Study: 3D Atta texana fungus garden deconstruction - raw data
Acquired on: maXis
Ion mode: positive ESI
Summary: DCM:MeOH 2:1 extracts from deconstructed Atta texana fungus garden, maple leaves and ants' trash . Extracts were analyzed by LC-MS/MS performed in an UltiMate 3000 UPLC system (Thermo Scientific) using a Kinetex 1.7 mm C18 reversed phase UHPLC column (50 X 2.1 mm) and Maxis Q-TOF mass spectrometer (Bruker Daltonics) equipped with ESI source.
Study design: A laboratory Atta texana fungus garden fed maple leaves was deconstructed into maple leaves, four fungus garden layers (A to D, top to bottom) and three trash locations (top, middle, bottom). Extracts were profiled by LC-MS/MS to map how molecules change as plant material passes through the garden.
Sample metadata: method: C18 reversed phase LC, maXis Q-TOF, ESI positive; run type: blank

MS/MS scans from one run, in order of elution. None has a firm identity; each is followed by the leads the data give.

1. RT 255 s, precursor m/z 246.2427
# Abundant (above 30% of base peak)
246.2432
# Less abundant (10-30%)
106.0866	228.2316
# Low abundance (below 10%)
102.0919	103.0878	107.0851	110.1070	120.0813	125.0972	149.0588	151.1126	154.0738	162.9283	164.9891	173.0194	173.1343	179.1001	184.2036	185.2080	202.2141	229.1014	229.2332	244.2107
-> The ion is C14H32NO2+. A better scan would help confirm this. Estimated probability 0.95.
Ranked candidates for C14H28O2 [M+NH4]+: 0.30 Myristic acid, CCCCCCCCCCCCCC(=O)O; 0.70 none of these

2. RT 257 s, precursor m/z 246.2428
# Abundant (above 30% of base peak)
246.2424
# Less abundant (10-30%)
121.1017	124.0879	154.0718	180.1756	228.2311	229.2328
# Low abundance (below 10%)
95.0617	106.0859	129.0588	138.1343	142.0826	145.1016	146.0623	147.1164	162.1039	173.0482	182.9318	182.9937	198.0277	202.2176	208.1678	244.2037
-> Main product ions: 228.2311 C14H30NO+, 121.1017 C9H13+, 106.0859 C4H12NO2+. The ion is C14H32NO2+.

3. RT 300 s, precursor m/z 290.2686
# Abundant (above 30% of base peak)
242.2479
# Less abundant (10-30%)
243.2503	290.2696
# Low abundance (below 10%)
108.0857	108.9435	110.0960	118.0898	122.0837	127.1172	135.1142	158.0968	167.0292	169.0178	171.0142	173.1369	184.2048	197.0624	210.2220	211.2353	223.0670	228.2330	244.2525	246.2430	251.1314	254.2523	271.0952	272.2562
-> Ion formula probably C16H36NO3+. A better scan would help confirm this. Estimated probability 0.72.

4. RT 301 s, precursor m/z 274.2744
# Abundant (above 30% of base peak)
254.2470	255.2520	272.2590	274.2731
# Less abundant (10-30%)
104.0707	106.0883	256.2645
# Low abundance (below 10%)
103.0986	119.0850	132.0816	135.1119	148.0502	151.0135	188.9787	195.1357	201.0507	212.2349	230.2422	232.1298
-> Ion formula probably C16H36NO2+. A better scan would help confirm this.

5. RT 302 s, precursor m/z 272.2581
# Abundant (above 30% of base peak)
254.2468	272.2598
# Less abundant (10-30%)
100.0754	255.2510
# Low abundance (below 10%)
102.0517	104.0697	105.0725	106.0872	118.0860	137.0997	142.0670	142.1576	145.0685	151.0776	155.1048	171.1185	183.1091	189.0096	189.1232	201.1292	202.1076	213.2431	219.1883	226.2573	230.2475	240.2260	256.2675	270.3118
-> The ion is C16H34NO2+. A better scan would help confirm this. Estimated probability 0.94.

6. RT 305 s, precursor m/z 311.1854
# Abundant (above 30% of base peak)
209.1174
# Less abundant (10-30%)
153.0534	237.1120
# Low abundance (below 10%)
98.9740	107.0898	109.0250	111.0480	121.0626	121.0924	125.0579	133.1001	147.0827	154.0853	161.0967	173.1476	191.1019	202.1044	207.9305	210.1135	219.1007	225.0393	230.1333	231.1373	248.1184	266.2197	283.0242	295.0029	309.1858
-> Likely formula C17H26O5 ([M+H]+, ion C17H27O5+). A better scan would help confirm this. Estimated probability 0.84.

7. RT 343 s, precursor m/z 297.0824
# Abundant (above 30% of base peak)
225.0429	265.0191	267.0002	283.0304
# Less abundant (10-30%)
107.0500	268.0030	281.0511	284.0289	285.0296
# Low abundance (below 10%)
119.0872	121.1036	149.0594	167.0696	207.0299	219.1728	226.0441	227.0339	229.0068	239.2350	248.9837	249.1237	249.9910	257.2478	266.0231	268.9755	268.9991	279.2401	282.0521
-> Reads as siloxane background ion. A better scan would help confirm this. Estimated probability 0.93.

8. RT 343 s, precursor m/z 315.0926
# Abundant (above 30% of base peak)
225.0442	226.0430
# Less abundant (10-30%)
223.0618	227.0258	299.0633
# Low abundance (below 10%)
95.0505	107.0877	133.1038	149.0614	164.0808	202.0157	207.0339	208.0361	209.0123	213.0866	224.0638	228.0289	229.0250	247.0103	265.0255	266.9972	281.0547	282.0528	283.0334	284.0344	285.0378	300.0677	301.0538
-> Reads as siloxane background ion. Estimated probability 0.95.

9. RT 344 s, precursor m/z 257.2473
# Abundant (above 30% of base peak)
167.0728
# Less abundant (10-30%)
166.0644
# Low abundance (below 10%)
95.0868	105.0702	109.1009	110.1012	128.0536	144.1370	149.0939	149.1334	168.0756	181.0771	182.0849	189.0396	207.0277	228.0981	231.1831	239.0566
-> Ion formula probably C16H33O2+. Some main peaks are unassigned, so the spectrum may be mixed.

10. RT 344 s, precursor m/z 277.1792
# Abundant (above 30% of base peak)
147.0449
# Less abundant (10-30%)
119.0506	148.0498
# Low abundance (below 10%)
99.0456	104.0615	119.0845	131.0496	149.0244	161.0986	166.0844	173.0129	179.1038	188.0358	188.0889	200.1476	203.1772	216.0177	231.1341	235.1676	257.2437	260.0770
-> Likely formula C17H24O3 ([M+H]+, ion C17H25O3+). A better scan would help confirm this. Estimated probability 0.84.

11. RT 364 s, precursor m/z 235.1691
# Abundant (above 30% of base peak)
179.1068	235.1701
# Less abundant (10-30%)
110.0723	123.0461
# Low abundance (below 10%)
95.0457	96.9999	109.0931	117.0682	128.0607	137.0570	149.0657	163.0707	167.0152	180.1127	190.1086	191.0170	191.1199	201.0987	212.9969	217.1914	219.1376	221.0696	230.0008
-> Tentatively 3,5-Ditert-butyl-4-hydroxybenzaldehyde, CC(C)(C)c1cc(C=O)cc(C(C)(C)C)c1O (C15H22O2, [M+H]+). A better scan would help confirm this. Estimated probability 0.68.
Ranked candidates for C15H22O2 [M+H]+: 0.68 3,5-Ditert-butyl-4-hydroxybenzaldehyde, CC(C)(C)c1cc(C=O)cc(C(C)(C)C)c1O; 0.17 3,5-Di-tert-butylsalicylaldehyde, CC(C)(C)c1cc(C=O)c(O)c(C(C)(C)C)c1; 0.15 none of these

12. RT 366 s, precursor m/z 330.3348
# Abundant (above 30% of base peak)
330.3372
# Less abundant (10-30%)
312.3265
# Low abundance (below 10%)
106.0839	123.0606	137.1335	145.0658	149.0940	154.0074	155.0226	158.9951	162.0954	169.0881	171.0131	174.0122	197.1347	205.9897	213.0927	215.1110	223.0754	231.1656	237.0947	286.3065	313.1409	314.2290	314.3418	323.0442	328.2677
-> Ion formula probably C20H44NO2+. A better scan would help confirm this.

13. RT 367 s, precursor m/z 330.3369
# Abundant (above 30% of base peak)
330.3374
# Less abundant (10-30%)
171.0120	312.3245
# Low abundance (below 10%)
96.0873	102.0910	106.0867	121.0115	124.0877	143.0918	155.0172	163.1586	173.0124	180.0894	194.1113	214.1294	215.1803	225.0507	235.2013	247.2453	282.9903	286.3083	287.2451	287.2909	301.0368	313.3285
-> Main product ions: 312.3245 C20H42NO+, 106.0867 C4H12NO2+, 102.0910 C5H12NO+. The ion is C20H44NO2+.

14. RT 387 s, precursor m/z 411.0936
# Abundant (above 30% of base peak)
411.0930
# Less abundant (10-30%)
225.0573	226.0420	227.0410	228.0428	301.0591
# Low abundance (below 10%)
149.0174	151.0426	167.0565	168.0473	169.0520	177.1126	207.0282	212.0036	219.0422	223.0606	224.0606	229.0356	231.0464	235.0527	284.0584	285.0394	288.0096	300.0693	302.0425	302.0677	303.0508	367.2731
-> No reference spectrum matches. Tentative formulas, best first: C20H16FN4O3S+ 0.81. Under C20H16FN4O3S+: peaks explained: 300.0693 C16H14NO3S+, 224.0606 C13H7FN3+, 223.0606 C12H7N4O+, 169.0520 C6H6FN4O+.

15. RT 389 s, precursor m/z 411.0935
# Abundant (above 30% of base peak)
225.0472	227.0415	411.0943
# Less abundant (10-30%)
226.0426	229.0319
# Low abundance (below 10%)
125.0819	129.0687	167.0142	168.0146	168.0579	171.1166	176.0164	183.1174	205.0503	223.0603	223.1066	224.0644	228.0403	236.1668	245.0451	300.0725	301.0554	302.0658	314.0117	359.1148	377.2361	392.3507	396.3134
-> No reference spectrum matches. Tentative formulas, best first: C20H16FN4O3S+ 0.81. Fragments with one fitting formula: 171.1166 C13H15+, 125.0819 C5H9N4+.

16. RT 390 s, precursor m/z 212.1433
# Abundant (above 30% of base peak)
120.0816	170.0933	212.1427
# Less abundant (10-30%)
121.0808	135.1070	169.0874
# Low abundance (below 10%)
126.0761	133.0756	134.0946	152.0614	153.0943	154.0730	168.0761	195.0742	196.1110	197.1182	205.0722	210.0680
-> Ion formula probably C15H18N+. This spectrum alone may not be enough to confirm it. Estimated probability 0.84.
Ranked candidates for C15H17N [M+H]+: 0.39 N-phenyl-4-propan-2-ylaniline, CC(C)c1ccc(Nc2ccccc2)cc1; 0.61 none of these

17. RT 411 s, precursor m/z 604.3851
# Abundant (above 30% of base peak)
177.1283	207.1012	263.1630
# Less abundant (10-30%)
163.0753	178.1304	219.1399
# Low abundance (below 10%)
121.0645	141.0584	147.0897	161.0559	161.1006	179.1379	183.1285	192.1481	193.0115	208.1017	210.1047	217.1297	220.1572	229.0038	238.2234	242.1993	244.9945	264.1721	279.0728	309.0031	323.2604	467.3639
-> Ion formula probably C34H54NO8+. This ion alone may not settle the call.

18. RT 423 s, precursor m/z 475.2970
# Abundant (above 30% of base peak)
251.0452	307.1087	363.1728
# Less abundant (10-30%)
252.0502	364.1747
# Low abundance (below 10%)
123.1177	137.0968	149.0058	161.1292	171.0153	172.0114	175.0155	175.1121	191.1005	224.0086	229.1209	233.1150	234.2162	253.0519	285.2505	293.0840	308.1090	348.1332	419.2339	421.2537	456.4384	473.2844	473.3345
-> Peaks explained: 363.1728 C20H28O4P+, 307.1087 C16H20O4P+, 175.0155 C6H8O4P+. Likely formula C28H43O4P ([M+H]+, ion C28H44O4P+).

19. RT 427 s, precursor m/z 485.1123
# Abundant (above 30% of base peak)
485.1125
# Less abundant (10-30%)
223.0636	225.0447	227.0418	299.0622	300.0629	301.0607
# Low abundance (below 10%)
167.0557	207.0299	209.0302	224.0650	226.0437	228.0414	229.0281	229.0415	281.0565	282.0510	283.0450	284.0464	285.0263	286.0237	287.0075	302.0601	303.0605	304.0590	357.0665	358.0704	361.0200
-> Ion formula probably C23H21F3N2NaO3S+. This ion alone may not settle the call. Estimated probability 0.90.
